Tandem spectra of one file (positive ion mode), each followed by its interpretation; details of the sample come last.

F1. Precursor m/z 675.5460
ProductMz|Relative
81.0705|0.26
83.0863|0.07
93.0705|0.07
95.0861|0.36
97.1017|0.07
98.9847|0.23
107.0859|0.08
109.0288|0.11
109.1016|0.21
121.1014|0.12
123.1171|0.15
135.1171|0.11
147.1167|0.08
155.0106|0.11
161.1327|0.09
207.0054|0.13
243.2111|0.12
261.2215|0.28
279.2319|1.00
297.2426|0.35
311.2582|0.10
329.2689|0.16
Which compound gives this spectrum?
Low-mass fragments fit 161.1327 C12H17+, 147.1167 C11H15+, 135.1171 C10H15+, 123.1171 C9H15+, 121.1014 C9H13+, 109.1016 C8H13+, 109.0288 C6H5O2+, 107.0859 C8H11+, 97.1017 C7H13+, 95.0861 C7H11+, 93.0705 C7H9+, 83.0863 C6H11+, 81.0705 C6H9+. Formula candidates: C37H76N2O6P+, score 0.21. Eluted at 589 s.

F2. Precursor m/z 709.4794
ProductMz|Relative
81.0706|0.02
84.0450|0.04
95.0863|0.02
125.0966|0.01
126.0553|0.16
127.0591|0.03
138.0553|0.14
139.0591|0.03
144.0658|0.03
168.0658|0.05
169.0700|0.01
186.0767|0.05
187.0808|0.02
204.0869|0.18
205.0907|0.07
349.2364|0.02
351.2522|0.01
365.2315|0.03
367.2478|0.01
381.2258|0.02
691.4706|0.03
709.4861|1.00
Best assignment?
Mass differences fit H2O to 691.4706. Low-mass fragments fit 168.0658 C8H10NO3+, 144.0658 C6H10NO3+, 138.0553 C7H8NO2+, 126.0553 C6H8NO2+, 125.0966 C8H13O+, 95.0863 C7H11+, 84.0450 C4H6NO+, 81.0706 C6H9+. Eluted at 591 s.

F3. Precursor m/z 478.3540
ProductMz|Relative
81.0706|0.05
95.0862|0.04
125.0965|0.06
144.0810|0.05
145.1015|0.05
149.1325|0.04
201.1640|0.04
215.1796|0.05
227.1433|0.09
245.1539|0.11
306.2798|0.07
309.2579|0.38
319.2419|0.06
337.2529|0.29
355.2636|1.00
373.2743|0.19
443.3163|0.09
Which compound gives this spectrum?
The ion is C28H48NO5+. Much of the strong signal is not assigned to this ion. Eluted at 592 s.

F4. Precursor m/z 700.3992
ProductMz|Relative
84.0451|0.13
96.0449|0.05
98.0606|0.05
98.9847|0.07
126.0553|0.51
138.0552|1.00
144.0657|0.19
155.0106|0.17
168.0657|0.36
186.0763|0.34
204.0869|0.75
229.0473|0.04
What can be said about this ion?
Low-mass fragments fit 144.0657 C6H10NO3+, 138.0552 C7H8NO2+, 126.0553 C6H8NO2+, 84.0451 C4H6NO+. Eluted at 593 s.

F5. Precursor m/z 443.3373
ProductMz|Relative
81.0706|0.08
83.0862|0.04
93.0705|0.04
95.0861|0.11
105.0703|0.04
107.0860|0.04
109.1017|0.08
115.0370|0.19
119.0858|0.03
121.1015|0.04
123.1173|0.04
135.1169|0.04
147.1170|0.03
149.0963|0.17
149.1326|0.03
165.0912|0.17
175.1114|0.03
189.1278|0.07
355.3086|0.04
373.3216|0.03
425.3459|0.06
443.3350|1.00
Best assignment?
Low-mass fragments fit 149.1326 C11H17+, 149.0963 C10H13O+, 147.1170 C11H15+, 135.1169 C10H15+, 123.1173 C9H15+, 121.1015 C9H13+, 119.0858 C9H11+, 109.1017 C8H13+, 107.0860 C8H11+, 105.0703 C8H9+, 95.0861 C7H11+, 93.0705 C7H9+, 83.0862 C6H11+, 81.0706 C6H9+. Eluted at 596 s.

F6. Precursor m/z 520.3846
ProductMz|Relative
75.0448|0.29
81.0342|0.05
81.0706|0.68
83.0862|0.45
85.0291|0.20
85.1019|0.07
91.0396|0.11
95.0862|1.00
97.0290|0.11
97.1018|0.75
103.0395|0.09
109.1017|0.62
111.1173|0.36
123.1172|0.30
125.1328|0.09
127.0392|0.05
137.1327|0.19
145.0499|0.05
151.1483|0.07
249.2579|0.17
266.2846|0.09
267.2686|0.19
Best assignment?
Formula candidates: C27H54NO8+, score 0.81. If C27H54NO8+: assigned ions: 267.2686 C18H35O+, 266.2846 C18H36N+, 249.2579 C18H33+, 151.1483 C11H19+, 145.0499 C6H9O4+, 137.1327 C10H17+, 127.0392 C6H7O3+, 125.1328 C9H17+, 123.1172 C9H15+, 111.1173 C8H15+, 109.1017 C8H13+, 103.0395 C4H7O3+, 97.1018 C7H13+, 97.0290 C5H5O2+, 95.0862 C7H11+, 91.0396 C3H7O3+, 85.1019 C6H13+, 85.0291 C4H5O2+, 83.0862 C6H11+, 81.0706 C6H9+, 81.0342 C5H5O+, 75.0448 C3H7O2+. Eluted at 597 s.

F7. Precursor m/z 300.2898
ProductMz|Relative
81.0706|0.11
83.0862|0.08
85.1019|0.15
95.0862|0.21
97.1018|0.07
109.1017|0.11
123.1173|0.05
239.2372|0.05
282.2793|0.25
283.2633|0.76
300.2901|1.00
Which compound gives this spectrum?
[M+H]+ of C18H37NO2; probably Palmitoylethanolamide, CCCCCCCCCCCCCCCC(=O)NCCO or a near isomer. Likely class: Organonitrogen compounds. (p = 0.76). Eluted at 598 s.
Structure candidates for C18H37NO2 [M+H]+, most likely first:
  Palmitoylethanolamide, CCCCCCCCCCCCCCCC(=O)NCCO, p=76%
  2-aminoethyl hexadecanoate, CCCCCCCCCCCCCCCC(=O)OCCN, p=4%
  not listed, p=20%
Annotated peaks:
  300.2901 = C18H38NO2+ (precursor)
  283.2633 = C18H35O2+ (loss of NH3)
  282.2793 = C18H36NO+ (loss of H2O)
  239.2372 = C16H31O+ (loss of C2H7NO)
  123.1173 = C9H15+
  109.1017 = C8H13+
  97.1018 = C7H13+
  95.0862 = C7H11+
  85.1019 = C6H13+
  83.0862 = C6H11+
  81.0706 = C6H9+

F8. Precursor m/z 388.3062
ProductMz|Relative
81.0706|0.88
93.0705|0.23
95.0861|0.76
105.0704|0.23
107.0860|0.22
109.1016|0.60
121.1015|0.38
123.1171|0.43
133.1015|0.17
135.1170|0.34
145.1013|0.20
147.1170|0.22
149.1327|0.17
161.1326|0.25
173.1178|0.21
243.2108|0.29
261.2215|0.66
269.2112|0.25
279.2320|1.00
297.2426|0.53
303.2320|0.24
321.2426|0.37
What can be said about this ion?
Likely formula C21H38O5 ([M+NH4]+, ion C21H42NO5+). A better scan would help confirm this. (p = 0.93). Eluted at 598 s.
Structure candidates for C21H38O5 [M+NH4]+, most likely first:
  CCCCCCC(CC1OC1CCCCCCCC(=O)OC)OC(C)=O, p=15%
  not listed, p=85%
Annotated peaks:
  321.2426 = C20H33O3+ (loss of CH9NO2)
  303.2320 = C20H31O2+ (loss of CH11NO3)
  297.2426 = C18H33O3+ (loss of C3H9NO2)
  279.2320 = C18H31O2+
  269.2112 = C16H29O3+
  261.2215 = C18H29O+
  243.2108 = C18H27+
  173.1178 = C9H17O3+
  161.1326 = C12H17+
  149.1327 = C11H17+
  147.1170 = C11H15+
  145.1013 = C11H13+
  135.1170 = C10H15+
  133.1015 = C10H13+
  123.1171 = C9H15+
  121.1015 = C9H13+
  109.1016 = C8H13+
  107.0860 = C8H11+
  105.0704 = C8H9+
  95.0861 = C7H11+
  93.0705 = C7H9+
  81.0706 = C6H9+

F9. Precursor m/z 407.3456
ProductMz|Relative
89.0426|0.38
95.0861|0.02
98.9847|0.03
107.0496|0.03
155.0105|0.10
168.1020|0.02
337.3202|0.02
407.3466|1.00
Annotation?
Low-mass fragments fit 107.0496 C7H7O+, 95.0861 C7H11+. Eluted at 598 s.

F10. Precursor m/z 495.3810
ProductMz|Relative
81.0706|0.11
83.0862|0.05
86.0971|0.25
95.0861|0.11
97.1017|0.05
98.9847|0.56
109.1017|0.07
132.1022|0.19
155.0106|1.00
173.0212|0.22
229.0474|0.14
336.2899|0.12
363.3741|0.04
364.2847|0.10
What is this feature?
Low-mass fragments fit 132.1022 C6H14NO2+, 109.1017 C8H13+, 95.0861 C7H11+, 86.0971 C5H12N+, 81.0706 C6H9+. Eluted at 599 s.

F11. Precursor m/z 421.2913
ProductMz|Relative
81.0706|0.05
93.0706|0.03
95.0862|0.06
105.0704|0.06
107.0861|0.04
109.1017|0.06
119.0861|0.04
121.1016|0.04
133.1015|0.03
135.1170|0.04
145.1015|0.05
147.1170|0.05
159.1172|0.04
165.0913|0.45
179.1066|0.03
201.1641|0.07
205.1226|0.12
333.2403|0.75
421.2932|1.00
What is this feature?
Formula candidates: C20H41N2O7+, score 0.51. If C20H41N2O7+: assigned ions: 333.2403 C16H33N2O5+, 205.1226 C13H17O2+, 201.1641 C15H21+, 179.1066 C11H15O2+, 165.0913 C10H13O2+, 159.1172 C12H15+, 147.1170 C11H15+, 145.1015 C11H13+, 135.1170 C10H15+, 133.1015 C10H13+, 121.1016 C9H13+, 119.0861 C9H11+, 109.1017 C8H13+, 107.0861 C8H11+, 105.0704 C8H9+, 95.0862 C7H11+, 93.0706 C7H9+, 81.0706 C6H9+. Eluted at 599 s.

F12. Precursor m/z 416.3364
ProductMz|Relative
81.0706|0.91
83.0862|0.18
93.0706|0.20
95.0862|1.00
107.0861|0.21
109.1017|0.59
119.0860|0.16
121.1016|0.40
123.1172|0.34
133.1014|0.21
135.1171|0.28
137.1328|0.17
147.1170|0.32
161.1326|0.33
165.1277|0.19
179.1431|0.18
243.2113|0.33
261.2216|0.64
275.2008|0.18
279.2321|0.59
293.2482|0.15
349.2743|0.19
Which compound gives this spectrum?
Ion formula probably C23H46NO5+. A better scan would help confirm this. (p = 0.75). Eluted at 599 s.
Annotated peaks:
  349.2743 = C22H37O3+ (loss of CH9NO2)
  179.1431 = C12H19O+
  165.1277 = C11H17O+
  161.1326 = C12H17+
  147.1170 = C11H15+
  137.1328 = C10H17+
  135.1171 = C10H15+
  133.1014 = C10H13+
  123.1172 = C9H15+
  121.1016 = C9H13+
  119.0860 = C9H11+
  109.1017 = C8H13+
  107.0861 = C8H11+
  95.0862 = C7H11+
  93.0706 = C7H9+
  83.0862 = C6H11+
  81.0706 = C6H9+

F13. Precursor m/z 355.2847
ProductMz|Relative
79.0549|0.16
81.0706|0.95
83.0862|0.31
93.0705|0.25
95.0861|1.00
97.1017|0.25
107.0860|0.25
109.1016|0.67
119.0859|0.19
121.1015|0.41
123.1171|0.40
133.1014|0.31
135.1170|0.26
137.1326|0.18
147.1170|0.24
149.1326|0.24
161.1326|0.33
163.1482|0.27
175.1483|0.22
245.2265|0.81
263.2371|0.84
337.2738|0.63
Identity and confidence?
Likely formula C21H38O4 ([M+H]+, ion C21H39O4+). (p = 0.96). Eluted at 600 s.
Annotated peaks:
  337.2738 = C21H37O3+ (loss of H2O)
  263.2371 = C18H31O+ (loss of C3H8O3)
  245.2265 = C18H29+
  175.1483 = C13H19+
  163.1482 = C12H19+
  161.1326 = C12H17+
  149.1326 = C11H17+
  147.1170 = C11H15+
  137.1326 = C10H17+
  135.1170 = C10H15+
  133.1014 = C10H13+
  123.1171 = C9H15+
  121.1015 = C9H13+
  119.0859 = C9H11+
  109.1016 = C8H13+
  107.0860 = C8H11+
  97.1017 = C7H13+
  95.0861 = C7H11+
  93.0705 = C7H9+
  83.0862 = C6H11+
  81.0706 = C6H9+
  79.0549 = C6H7+

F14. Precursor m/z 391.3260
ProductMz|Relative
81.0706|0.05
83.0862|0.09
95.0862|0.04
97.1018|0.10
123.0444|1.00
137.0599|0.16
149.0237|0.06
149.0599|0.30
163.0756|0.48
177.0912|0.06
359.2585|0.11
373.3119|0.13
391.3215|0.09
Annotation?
Low-mass fragments fit 123.0444 C7H7O2+, 97.1018 C7H13+, 83.0862 C6H11+. Formula candidates: C22H47O3S+, score 0.12. Eluted at 601 s.

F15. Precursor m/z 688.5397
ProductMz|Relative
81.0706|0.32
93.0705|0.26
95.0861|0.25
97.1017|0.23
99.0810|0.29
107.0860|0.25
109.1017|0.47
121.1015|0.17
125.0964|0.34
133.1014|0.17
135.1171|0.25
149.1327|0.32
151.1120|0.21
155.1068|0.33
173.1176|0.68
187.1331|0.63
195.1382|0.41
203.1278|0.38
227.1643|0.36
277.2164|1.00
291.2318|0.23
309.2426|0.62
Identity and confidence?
Low-mass fragments fit 173.1176 C9H17O3+, 155.1068 C9H15O2+, 151.1120 C10H15O+, 149.1327 C11H17+, 135.1171 C10H15+, 133.1014 C10H13+, 125.0964 C8H13O+, 121.1015 C9H13+, 109.1017 C8H13+, 107.0860 C8H11+, 99.0810 C6H11O+, 97.1017 C7H13+, 95.0861 C7H11+, 93.0705 C7H9+, 81.0706 C6H9+. Eluted at 602 s.

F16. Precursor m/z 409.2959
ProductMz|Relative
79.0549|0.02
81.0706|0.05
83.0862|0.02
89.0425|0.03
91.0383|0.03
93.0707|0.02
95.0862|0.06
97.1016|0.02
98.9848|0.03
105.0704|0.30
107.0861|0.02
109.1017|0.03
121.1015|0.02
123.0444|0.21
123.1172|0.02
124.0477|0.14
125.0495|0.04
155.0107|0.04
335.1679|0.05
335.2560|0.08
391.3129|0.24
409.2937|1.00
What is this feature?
Low-mass fragments fit 123.1172 C9H15+, 123.0444 C7H7O2+, 121.1015 C9H13+, 109.1017 C8H13+, 107.0861 C8H11+, 105.0704 C8H9+, 97.1016 C7H13+, 95.0862 C7H11+, 93.0707 C7H9+, 83.0862 C6H11+, 81.0706 C6H9+, 79.0549 C6H7+. Eluted at 603 s.

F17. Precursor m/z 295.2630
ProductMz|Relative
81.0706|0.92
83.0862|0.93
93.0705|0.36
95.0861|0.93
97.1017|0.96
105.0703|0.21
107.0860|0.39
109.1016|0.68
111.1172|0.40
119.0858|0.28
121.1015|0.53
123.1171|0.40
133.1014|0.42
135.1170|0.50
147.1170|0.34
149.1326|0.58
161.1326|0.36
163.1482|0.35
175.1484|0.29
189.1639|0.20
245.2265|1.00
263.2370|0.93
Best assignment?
Likely formula C19H34O2 ([M+H]+, ion C19H35O2+). Likely class: Fatty Acyls. (p = 0.83). Eluted at 604 s.
Annotated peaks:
  263.2370 = C18H31O+ (loss of CH4O)
  245.2265 = C18H29+ (loss of CH6O2)
  163.1482 = C12H19+
  161.1326 = C12H17+
  149.1326 = C11H17+
  147.1170 = C11H15+
  135.1170 = C10H15+
  133.1014 = C10H13+
  123.1171 = C9H15+
  121.1015 = C9H13+
  119.0858 = C9H11+
  111.1172 = C8H15+
  109.1016 = C8H13+
  107.0860 = C8H11+
  105.0703 = C8H9+
  97.1017 = C7H13+
  95.0861 = C7H11+
  93.0705 = C7H9+
  83.0862 = C6H11+
  81.0706 = C6H9+

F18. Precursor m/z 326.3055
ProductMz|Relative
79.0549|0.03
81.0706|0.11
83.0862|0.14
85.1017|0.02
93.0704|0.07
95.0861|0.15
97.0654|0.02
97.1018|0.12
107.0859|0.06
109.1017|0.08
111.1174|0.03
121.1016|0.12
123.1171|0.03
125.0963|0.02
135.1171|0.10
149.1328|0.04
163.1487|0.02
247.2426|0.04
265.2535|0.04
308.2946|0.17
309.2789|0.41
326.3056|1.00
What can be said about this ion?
Tentatively the lipid NAE 18:1 (C20H39NO2, [M+H]+). (p = 0.53). Eluted at 605 s.
Annotated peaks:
  326.3056 = C20H40NO2+ (precursor)
  309.2789 = C20H37O2+ (loss of NH3)
  308.2946 = C20H38NO+ (loss of H2O)
  265.2535 = C18H33O+ (loss of C2H7NO)
  247.2426 = C18H31+ (loss of C2H9NO2)
  163.1487 = C12H19+
  149.1328 = C11H17+
  135.1171 = C10H15+
  125.0963 = C8H13O+
  123.1171 = C9H15+
  121.1016 = C9H13+
  111.1174 = C8H15+
  109.1017 = C8H13+
  107.0859 = C8H11+
  97.1018 = C7H13+
  97.0654 = C6H9O+
  95.0861 = C7H11+
  93.0704 = C7H9+
  85.1017 = C6H13+
  83.0862 = C6H11+
  81.0706 = C6H9+
  79.0549 = C6H7+

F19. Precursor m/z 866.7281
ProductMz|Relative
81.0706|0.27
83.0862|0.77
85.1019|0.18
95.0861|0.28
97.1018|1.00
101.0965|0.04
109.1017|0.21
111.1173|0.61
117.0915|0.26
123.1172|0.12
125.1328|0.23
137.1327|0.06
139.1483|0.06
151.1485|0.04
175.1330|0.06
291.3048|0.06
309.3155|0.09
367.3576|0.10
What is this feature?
Low-mass fragments fit 139.1483 C10H19+, 137.1327 C10H17+, 125.1328 C9H17+, 123.1172 C9H15+, 117.0915 C6H13O2+, 111.1173 C8H15+, 109.1017 C8H13+, 97.1018 C7H13+, 95.0861 C7H11+, 85.1019 C6H13+, 83.0862 C6H11+, 81.0706 C6H9+. Eluted at 608 s.

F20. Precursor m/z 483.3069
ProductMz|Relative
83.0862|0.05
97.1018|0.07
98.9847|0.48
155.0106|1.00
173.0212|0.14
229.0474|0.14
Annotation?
Tentatively the lipid LPG O-17:1 (C23H47O8P, [M+H]+). (p = 0.55). Eluted at 609 s.
Annotated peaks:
  229.0474 = C6H14O7P+
  173.0212 = C3H10O6P+
  155.0106 = C3H8O5P+
  98.9847 = H4O4P+
  97.1018 = C7H13+
  83.0862 = C6H11+

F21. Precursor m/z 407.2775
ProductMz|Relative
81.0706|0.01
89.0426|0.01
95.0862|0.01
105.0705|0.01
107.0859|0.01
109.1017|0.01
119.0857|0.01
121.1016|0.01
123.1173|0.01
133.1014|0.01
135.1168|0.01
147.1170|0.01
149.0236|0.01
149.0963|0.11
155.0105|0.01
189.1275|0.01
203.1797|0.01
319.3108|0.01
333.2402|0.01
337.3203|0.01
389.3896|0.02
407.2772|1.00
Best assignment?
Low-mass fragments fit 149.0963 C10H13O+, 147.1170 C11H15+, 121.1016 C9H13+, 119.0857 C9H11+, 109.1017 C8H13+, 107.0859 C8H11+, 105.0705 C8H9+, 95.0862 C7H11+, 81.0706 C6H9+. Eluted at 610 s.

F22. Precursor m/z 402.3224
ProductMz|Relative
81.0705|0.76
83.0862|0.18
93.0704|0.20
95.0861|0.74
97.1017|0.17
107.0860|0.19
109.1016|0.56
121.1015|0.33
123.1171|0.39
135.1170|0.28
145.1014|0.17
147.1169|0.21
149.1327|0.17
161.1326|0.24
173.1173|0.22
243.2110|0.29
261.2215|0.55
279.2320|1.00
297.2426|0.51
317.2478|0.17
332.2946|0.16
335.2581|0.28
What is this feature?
Formula candidates: C22H44NO5+, score 0.58. If C22H44NO5+: fragment formulas: 335.2581 C21H35O3+, 317.2478 C21H33O2+, 297.2426 C18H33O3+, 173.1173 C9H17O3+, 161.1326 C12H17+, 149.1327 C11H17+, 147.1169 C11H15+, 145.1014 C11H13+, 135.1170 C10H15+, 123.1171 C9H15+, 121.1015 C9H13+, 109.1016 C8H13+, 107.0860 C8H11+, 97.1017 C7H13+, 95.0861 C7H11+, 93.0704 C7H9+, 83.0862 C6H11+, 81.0705 C6H9+. Eluted at 611 s.

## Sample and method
Organism: Mus musculus
Mass spectrometer: Q Exactive
Study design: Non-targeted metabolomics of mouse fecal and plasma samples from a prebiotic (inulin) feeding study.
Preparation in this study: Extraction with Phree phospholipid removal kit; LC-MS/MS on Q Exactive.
Sample: treatment: inulin prebiotic; material: feces; extract: Phree phospholipid removal kit
Title: Plasma and Fecal Samples
